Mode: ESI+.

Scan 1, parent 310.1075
84.0820: 14; 192.9115: 5; 210.0563: 11; 210.0898: 9; 211.0973: 8; 238.0870: 100 [C15H12NO2+]; 239.0911: 14; 282.0748: 30 [C16H12NO4+];
283.0816: 7; 310.1065: 53 [precursor]
Which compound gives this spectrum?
Likely formula C18H15NO4 ([M+H]+, ion C18H16NO4+). A better scan would help confirm this. Confidence 0.76. RT = 149 s.
Candidates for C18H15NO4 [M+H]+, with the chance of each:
- ethyl 4-(1,3-dioxo-4H-isoquinolin-2-yl)benzoate, CCOC(=O)c1ccc(N2C(=O)Cc3ccccc3C2=O)cc1: 0.11
- none of these: 0.89

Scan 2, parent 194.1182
77.0386: 4; 84.9377: 4; 100.9434: 3; 107.0500: 63 [C7H7O+]; 108.0540: 5; 135.0448: 100 [C8H7O2+]; 136.0493: 11; 142.9828: 3;
171.0275: 4; 194.1208: 16
What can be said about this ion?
Ion formula C11H16NO2+; adduct and structure open. A better scan would help confirm this. Confidence 0.97. RT = 55 s

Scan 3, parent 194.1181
85.9449: 2; 107.0497: 42 [C7H7O+]; 108.0530: 8; 120.0810: 2; 134.0664: 3; 134.0976: 2; 135.0443: 100 [C8H7O2+]; 136.0485: 16;
178.9559: 3; 194.1187: 11 [precursor]
Annotation?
Ion formula C11H16NO2+; adduct and structure open. A better scan would help confirm this. Confidence 0.97. RT = 132 s

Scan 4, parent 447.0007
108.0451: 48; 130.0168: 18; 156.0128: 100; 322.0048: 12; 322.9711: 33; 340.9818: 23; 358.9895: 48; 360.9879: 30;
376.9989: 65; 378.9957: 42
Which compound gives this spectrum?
Likely metal adduct ion. Confidence 0.53. RT = 173 s

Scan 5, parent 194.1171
81.9621: 8; 92.0517: 10; 99.0005: 9; 107.0507: 53; 108.0515: 19; 135.0439: 100 [C8H7O2+]; 136.0480: 10; 136.9325: 8;
169.9613: 9; 194.1165: 13 [precursor]
Annotation?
Ion formula C11H16NO2+; adduct and structure open. A better scan would help confirm this. Confidence 0.97. RT = 176 s

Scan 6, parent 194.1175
81.0349: 4; 83.9432: 5; 86.9537: 6; 103.1067: 5; 107.0496: 100 [C7H7O+]; 107.9064: 4; 122.0932: 5; 135.0446: 86 [C8H7O2+];
136.0467: 17; 163.0588: 5
Best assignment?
Ion formula C11H16NO2+; adduct and structure open. A better scan would help confirm this. Confidence 0.98. RT = 131 s

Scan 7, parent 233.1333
91.0540: 76 [C7H7+]; 155.0845: 32 [C12H11+]; 179.0821: 22; 203.0863: 76 [C16H11+]; 204.0943: 28 [C16H12+•]; 205.1000: 22 [C16H13+]; 206.1084: 19 [C16H14+•]; 217.1104: 30;
218.1069: 50; 233.1328: 100 [precursor]
What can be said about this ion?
Best ion formula, uncertain: C18H17+. Confidence 0.68. RT = 222 s

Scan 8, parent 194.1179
107.0497: 59 [C7H7O+]; 108.0511: 3; 135.0448: 100 [C8H7O2+]; 136.0476: 10; 194.1186: 12 [precursor]
Best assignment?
Ion formula C11H16NO2+; adduct and structure open. A better scan would help confirm this. Confidence 0.97. RT = 133 s

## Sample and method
MS platform: maXis
Sample metadata: run type: pooled QC; method: polar C18 reverse phase, positive ESI, maXis Q-ToF
Project: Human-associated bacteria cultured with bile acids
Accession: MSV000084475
